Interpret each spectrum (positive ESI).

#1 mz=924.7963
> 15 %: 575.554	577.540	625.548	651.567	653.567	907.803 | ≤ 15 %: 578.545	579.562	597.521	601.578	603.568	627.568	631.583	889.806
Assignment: Tentative composition C59H106NO6+. A better scan would help confirm this. RT 71.2 min.

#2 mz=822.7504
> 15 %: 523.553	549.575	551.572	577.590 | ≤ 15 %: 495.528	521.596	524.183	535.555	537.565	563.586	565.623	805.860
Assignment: The ion is C51H100NO6+. A better scan would help confirm this. RT 71.3 min.

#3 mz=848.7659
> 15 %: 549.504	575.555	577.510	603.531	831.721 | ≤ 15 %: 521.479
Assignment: The ion is C53H102NO6+. RT 71.3 min.

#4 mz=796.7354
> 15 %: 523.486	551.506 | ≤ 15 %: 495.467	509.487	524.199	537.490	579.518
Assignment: The ion is C49H98NO6+. Much of the strong signal is not assigned to this ion. RT 71.3 min.

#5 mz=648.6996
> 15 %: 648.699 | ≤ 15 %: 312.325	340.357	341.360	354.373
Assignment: Tentatively N-docosyldocosanamide, CCCCCCCCCCCCCCCCCCCCCCNC(=O)CCCCCCCCCCCCCCCCCCCCC or a related isomer (C44H89NO, [M+H]+). (p = 0.51). RT 71.3 min.
Peak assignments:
312.325: C20H42NO+
340.357: C22H46NO+
354.373: C23H48NO+
648.699: precursor
Possible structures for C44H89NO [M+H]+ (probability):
N-docosyldocosanamide, CCCCCCCCCCCCCCCCCCCCCCNC(=O)CCCCCCCCCCCCCCCCCCCCC: 0.51
not listed: 0.49

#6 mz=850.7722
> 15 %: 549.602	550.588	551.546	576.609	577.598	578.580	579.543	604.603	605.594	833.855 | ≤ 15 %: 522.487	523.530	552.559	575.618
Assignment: Tentative composition C53H102NO6+. What was isolated is the M+2 isotope of that ion. RT 71.4 min.

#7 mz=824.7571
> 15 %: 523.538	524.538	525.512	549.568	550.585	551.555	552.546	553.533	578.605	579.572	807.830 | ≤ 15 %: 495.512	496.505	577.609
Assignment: Tentative composition C51H100NO6+. What was isolated is the M+2 isotope of that ion. RT 71.4 min.

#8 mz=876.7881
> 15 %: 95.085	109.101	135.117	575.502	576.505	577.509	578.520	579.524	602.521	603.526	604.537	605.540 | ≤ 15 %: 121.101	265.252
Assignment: Small ions: 135.117 C10H15+, 121.101 C9H13+, 109.101 C8H13+, 95.085 C7H11+. Formula: undetermined. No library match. RT 71.4 min.

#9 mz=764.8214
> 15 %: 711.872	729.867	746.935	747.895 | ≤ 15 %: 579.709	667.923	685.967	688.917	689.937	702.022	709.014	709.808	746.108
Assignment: Tentative composition C51H106NO2+. A better scan would help confirm this. Much of the strong signal is not assigned to this ion. RT 71.6 min.

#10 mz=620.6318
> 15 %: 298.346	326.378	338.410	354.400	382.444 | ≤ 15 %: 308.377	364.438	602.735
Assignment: Tentative composition C41H82NO2+. RT 71.6 min.

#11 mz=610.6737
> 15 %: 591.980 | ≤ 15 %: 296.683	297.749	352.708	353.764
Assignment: Likely inorganic or metal-containing ion. (p = 0.65). RT 71.7 min.

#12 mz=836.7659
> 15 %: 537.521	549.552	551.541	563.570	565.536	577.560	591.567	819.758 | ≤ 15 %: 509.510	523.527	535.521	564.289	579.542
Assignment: The ion is C52H102NO6+. A better scan would help confirm this. RT 71.7 min.

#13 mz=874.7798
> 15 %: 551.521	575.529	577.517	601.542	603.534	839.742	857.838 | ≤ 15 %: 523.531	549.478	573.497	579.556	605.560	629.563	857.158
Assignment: Tentative composition C55H104NO6+. Class: Glycerolipids. (p = 0.87). RT 71.8 min.
Peak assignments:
577.517: C37H69O4+
603.534: C39H71O4+
839.742: C55H99O5+ (H2O + NH3 lost)

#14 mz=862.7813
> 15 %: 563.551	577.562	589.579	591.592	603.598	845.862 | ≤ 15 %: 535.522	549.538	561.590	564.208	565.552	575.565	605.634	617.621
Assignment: Tentative composition C54H104NO6+. RT 71.8 min.

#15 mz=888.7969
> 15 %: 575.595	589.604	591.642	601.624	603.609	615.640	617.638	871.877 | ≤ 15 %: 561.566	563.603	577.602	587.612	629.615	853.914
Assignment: Tentative composition C56H106NO6+. RT 71.9 min.

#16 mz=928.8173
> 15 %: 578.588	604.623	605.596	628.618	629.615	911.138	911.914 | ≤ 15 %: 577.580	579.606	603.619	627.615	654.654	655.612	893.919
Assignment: Tentative composition C59H108NO6+. What was isolated is the M+2 isotope of that ion. RT 71.9 min.

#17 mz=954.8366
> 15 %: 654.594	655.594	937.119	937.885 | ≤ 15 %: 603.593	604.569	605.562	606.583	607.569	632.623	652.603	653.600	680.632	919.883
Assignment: Tentative composition C61H110NO6+. What was isolated is the M+2 isotope of that ion. RT 72.0 min.

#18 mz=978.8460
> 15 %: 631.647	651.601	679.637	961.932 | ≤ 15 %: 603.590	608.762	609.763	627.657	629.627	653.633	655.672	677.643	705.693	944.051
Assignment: Tentative composition C63H112NO6+. Much of the strong signal is not assigned to this ion. RT 72.1 min.

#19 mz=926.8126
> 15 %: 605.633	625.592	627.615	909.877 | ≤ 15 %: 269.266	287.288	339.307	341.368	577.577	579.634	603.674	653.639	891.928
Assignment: The ion is C59H108NO6+. A better scan would help confirm this. RT 72.2 min.

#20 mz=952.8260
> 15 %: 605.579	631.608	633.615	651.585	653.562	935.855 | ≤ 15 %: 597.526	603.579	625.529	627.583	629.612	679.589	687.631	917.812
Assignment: Tentative composition C61H110NO6+. A better scan would help confirm this. RT 72.2 min.

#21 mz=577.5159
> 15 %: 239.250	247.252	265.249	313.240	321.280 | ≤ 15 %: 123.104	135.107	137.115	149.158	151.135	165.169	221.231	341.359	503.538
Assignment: Tentative composition C37H69O4+. A better scan would help confirm this. RT 72.2 min.

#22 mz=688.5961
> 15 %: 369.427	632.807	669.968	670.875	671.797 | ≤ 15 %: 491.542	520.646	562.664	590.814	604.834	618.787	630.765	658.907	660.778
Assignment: Likely inorganic or metal-containing ion. (p = 0.65). RT 72.3 min.

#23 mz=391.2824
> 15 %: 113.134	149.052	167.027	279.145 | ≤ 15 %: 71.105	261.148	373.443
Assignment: Tentative composition C24H39O4+. Much of the strong signal is not assigned to this ion. RT 72.3 min.

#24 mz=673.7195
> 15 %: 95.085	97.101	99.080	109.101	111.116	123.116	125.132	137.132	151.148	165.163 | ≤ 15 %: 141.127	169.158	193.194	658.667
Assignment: Tentative formulas, best first: C47H93O+ 0.66. If right, neutral C47H92O, [M+H]+. Assuming C47H93O+: fragments: 193.194 C14H25+, 169.158 C11H21O+, 165.163 C12H21+, 151.148 C11H19+, 141.127 C9H17O+, 137.132 C10H17+, 125.132 C9H17+, 123.116 C9H15+, 111.116 C8H15+, 109.101 C8H13+, 99.080 C6H11O+, 97.101 C7H13+, 95.085 C7H11+. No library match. RT 72.4 min.

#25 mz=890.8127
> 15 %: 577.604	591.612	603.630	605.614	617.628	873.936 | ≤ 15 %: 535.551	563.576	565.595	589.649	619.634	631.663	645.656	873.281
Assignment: Tentative composition C56H108NO6+. RT 72.5 min.

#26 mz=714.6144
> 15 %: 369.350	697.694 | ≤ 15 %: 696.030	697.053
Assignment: Likely the lipid CE 22:6 (C49H76O2, [M+NH4]+). (p = 0.80). RT 72.5 min.
Peak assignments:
369.350: C27H45+

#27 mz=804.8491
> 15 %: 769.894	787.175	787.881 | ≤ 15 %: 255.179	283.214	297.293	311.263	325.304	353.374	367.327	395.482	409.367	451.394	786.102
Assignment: Tentative composition C54H110NO2+. A better scan would help confirm this. Much of the strong signal is not assigned to this ion. RT 72.5 min.

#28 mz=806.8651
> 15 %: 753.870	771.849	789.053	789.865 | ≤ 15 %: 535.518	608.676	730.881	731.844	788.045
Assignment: Tentative composition C54H112NO2+. (p = 0.57). RT 72.5 min.

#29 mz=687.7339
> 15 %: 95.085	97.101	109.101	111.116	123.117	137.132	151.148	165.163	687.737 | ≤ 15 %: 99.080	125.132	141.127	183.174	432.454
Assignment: Tentative formulas, best first: C48H95O+ 0.68. If right, neutral C48H94O, [M+H]+. Assuming C48H95O+: assigned ions: 183.174 C12H23O+, 165.163 C12H21+, 151.148 C11H19+, 141.127 C9H17O+, 137.132 C10H17+, 125.132 C9H17+, 123.117 C9H15+, 111.116 C8H15+, 109.101 C8H13+, 99.080 C6H11O+, 97.101 C7H13+, 95.085 C7H11+. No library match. RT 72.6 min.

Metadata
Sample origin: Homo sapiens
Mass spectrometer: LTQ Orbitrap Velos
Study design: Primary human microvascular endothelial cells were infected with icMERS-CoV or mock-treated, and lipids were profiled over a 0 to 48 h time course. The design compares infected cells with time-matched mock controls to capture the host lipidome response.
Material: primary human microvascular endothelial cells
Method: lipidomics, positive mode, HSS T3 column, LTQ Orbitrap Velos
Extract: MPLEx chloroform phase (lipids)
Time: 12 h
Treatment: icMERS-CoV infection
Title: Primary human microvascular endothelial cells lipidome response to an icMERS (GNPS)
Tags: omics, lipidomics, MERS-CoV
